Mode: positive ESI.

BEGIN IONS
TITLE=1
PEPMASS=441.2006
117.0373 67
136.0789 45
145.0278 282 C9H5O2+
146.0291 77
149.0556 53 C4H9N2O4+
159.0752 42 C6H11N2O3+
177.0533 999 C10H9O3+ feruloyl acylium
178.0566 126
183.0697 42
248.1259 85 C14H18NO3+ (*CCCCNC(=O)C=Cc1ccc(O)c(OC)c1)
265.1541 115 C14H21N2O3+ (*NCCCCNC(=O)C=Cc1ccc(O)c(OC)c1)
286.1433 55 C17H20NO3+
328.1628 46
332.7139 54
END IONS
Likely Diferuloyl putrescine, COc1cc(C=CC(=O)NCCCCNC(=O)C=Cc2ccc(O)c(OC)c2)ccc1O (C24H28N2O6, [M+H]+). Class: Cinnamic acids and derivatives. (p = 0.78). Retention 4.9 min.
Chance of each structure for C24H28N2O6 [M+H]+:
  Diferuloyl putrescine, COc1cc(C=CC(=O)NCCCCNC(=O)C=Cc2ccc(O)c(OC)c2)ccc1O 78%
  none of these 22%

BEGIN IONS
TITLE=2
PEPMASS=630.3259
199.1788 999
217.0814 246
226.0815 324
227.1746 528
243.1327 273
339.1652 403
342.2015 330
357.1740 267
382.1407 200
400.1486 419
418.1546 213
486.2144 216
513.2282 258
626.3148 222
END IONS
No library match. Formula: undetermined. Retention 4.4 min.

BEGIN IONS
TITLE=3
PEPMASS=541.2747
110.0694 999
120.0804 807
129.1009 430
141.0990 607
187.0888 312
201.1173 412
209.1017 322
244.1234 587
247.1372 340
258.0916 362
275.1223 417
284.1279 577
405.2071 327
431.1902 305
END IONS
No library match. Formula: undetermined. Low-mass fragments fit 120.0804 C8H10N+. Commonly read as 120.0804 (phenylalanine immonium), though other structures fit. Retention 4.5 min.

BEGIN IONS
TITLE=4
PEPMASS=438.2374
119.0482 211 C8H7O+ (*C=Cc1ccc(O)cc1)
129.1006 226
141.1034 99
147.0440 999 C9H7O2+ coumaroyl acylium
148.0465 248
204.1017 987 C12H14NO2+ (*CCCNC(=O)C=Cc1ccc(O)cc1)
205.1003 205 C16H13+
221.1283 124 C12H17N2O2+ (*NCCCNC(=O)C=Cc1ccc(O)cc1)
240.1255 98
275.1747 224 C16H23N2O2+
276.1779 150
292.1999 543 C16H26N3O2+
293.2030 163
438.2343 189 C25H32N3O4+ (precursor)
END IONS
Likely Dicoumaroyl Spermidine, O=C(C=Cc1ccc(O)cc1)NCCCCNCCCNC(=O)C=Cc1ccc(O)cc1 (C25H31N3O4, [M+H]+). (p = 0.75). Retention 3.9 min.
Chance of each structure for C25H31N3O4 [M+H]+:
  Dicoumaroyl Spermidine, O=C(C=Cc1ccc(O)cc1)NCCCCNCCCNC(=O)C=Cc1ccc(O)cc1 75%
  O=C1CC(c2ccc(O)cc2)NCCCN(C(=O)C=Cc2ccc(O)cc2)CCCCN1 7%
  none of these 18%

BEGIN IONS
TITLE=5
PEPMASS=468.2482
110.0690 251
145.0270 298 C9H5O2+
146.0310 144
147.0431 538 C9H7O2+
177.0547 999 C10H9O3+
204.1005 529 C12H14NO2+
234.1121 484 C13H16NO3+
277.1349 151
292.2001 331 C16H26N3O2+
293.2071 158
305.1908 142
322.2105 310 C17H28N3O3+
323.2161 135
468.2488 271 C26H34N3O5+ (precursor)
END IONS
[M+H]+ of C26H33N3O5; a weak lead is COc1cc(C=CC(=O)NCCCCNCCCNC(=O)C=Cc2ccc(O)cc2)ccc1O or something close to it. (p = 0.52). Retention 4.0 min.
Chance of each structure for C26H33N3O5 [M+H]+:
  COc1cc(C=CC(=O)NCCCCNCCCNC(=O)C=Cc2ccc(O)cc2)ccc1O 6%
  COc1cc(C=CC(=O)NCCCNCCCCNC(=O)C=Cc2ccc(O)cc2)ccc1O 5%
  COc1cc(C=CC(=O)N(CCCCN)CCCNC(=O)C=Cc2ccc(O)cc2)ccc1O 4%
  COc1cc(C=CC(=O)N(CCCN)CCCCNC(=O)C=Cc2ccc(O)cc2)ccc1O 4%
  COc1cc(C=CC(=O)NCCCN(CCCCN)C(=O)C=Cc2ccc(O)cc2)ccc1O 3%
  none of these 78%

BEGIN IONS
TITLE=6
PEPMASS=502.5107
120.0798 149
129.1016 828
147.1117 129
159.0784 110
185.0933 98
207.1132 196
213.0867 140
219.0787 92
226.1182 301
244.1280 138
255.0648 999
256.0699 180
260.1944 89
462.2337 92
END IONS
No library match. Formula: undetermined. Low-mass fragments fit 147.1117 C6H15N2O2+, 120.0798 C8H10N+. Retention 4.0 min.

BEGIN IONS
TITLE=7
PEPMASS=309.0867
180.0769 99
205.0744 97 C14H9N2+
206.0832 309 C14H10N2+•
207.0891 242
208.0750 74 C14H10NO+
217.0741 81 C15H9N2+
221.0693 65 C14H9N2O+
222.0717 64
234.0782 67
235.0840 101
263.0810 999 C16H11N2O2+
264.0818 163
281.0933 94
291.0706 71
END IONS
Likely Flazin, O=C(O)c1cc2c([nH]c3ccccc32)c(-c2ccc(CO)o2)n1 (C17H12N2O4, [M+H]+). Class: Harmala alkaloids. (p = 0.77). Retention 4.9 min.
Chance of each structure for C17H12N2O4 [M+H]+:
  Flazin, O=C(O)c1cc2c([nH]c3ccccc32)c(-c2ccc(CO)o2)n1 77%
  none of these 23%

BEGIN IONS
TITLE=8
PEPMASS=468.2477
145.0286 329 C9H5O2+
147.0433 360 C9H7O2+
148.0453 99
177.0545 999 C10H9O3+
178.0549 178
204.1011 470 C12H14NO2+
205.1038 95
234.1111 457 C13H16NO3+
275.1743 103 C16H23N2O2+
292.2029 203 C21H26N+
293.2047 94
305.1839 127 C17H25N2O3+
322.2101 255 C17H28N3O3+
468.2460 203 C26H34N3O5+ (precursor)
END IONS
[M+H]+ of C26H33N3O5; a weak lead is COc1cc(C=CC(=O)NCCCCN(CCCN)C(=O)C=Cc2ccc(O)cc2)ccc1O or something close to it. Class: Cinnamic acids and derivatives. (p = 0.53). Retention 4.0 min.
Chance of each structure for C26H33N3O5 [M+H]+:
  COc1cc(C=CC(=O)NCCCCN(CCCN)C(=O)C=Cc2ccc(O)cc2)ccc1O 12%
  COc1cc(C=CC(=O)NCCCCNCCCNC(=O)C=Cc2ccc(O)cc2)ccc1O 11%
  COc1cc(C=CC(=O)N(CCCCN)CCCNC(=O)C=Cc2ccc(O)cc2)ccc1O 10%
  COc1cc(C=CC(=O)NCCCNCCCCNC(=O)C=Cc2ccc(O)cc2)ccc1O 5%
  none of these 62%

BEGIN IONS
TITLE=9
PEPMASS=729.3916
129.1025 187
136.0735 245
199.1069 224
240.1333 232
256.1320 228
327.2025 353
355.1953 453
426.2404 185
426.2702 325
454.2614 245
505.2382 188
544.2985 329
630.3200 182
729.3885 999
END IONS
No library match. Formula: undetermined. Retention 4.2 min.

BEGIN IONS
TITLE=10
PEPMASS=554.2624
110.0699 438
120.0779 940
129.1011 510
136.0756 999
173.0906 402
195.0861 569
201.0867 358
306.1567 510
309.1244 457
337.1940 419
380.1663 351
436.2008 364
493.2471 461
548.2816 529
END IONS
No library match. Formula: undetermined. Low-mass fragments fit 173.0906 C7H13N2O3+, 136.0756 C8H10NO+, 110.0699 C5H8N3+. Commonly read as 136.0756 (tyrosine immonium), 110.0699 (histidine immonium), though other structures fit. Retention 3.9 min.

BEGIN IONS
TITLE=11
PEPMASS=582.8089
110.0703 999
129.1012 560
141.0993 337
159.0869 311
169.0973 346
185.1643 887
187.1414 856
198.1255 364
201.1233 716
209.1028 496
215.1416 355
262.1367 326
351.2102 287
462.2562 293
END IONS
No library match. Formula: undetermined. Low-mass fragments fit 110.0703 C5H8N3+. Commonly read as 110.0703 (histidine immonium), though other structures fit. Retention 3.9 min.

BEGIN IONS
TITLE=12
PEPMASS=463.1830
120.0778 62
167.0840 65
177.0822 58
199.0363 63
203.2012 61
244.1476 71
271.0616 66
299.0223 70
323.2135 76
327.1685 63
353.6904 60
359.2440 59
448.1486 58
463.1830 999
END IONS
The ion is C24H28N2NaO6+. This ion alone may not settle the call. Retention 4.9 min.

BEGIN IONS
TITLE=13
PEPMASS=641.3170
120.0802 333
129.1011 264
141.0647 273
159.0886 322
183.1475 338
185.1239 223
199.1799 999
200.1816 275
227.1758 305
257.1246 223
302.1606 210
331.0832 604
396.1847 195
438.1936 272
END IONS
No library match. Formula: undetermined. Low-mass fragments fit 141.0647 C6H9N2O2+, 120.0802 C8H10N+. Commonly read as 120.0802 (phenylalanine immonium), though other structures fit. Retention 4.4 min.

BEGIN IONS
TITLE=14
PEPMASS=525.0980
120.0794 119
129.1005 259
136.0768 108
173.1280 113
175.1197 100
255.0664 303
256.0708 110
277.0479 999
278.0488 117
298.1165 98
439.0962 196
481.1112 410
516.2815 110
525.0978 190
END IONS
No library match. Formula: undetermined. Mass differences fit C3H2O3 to 439.0962. Low-mass fragments fit 120.0794 C8H10N+. Retention 4.1 min.

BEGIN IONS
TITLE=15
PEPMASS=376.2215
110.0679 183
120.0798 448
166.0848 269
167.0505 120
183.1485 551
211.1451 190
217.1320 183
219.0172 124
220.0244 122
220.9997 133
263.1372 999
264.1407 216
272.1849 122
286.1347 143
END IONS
Ion C20H30N3O4+, likely [M+H]+ of C20H29N3O4; structure open. Retention 4.1 min.

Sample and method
Species: Mus musculus
MS platform: maXis
Preparation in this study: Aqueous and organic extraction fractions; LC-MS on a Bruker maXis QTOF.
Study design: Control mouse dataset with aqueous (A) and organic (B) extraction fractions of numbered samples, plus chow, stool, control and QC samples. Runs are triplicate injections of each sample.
Extract: aqueous
Title: Mouse dataset
Keywords: Mouse
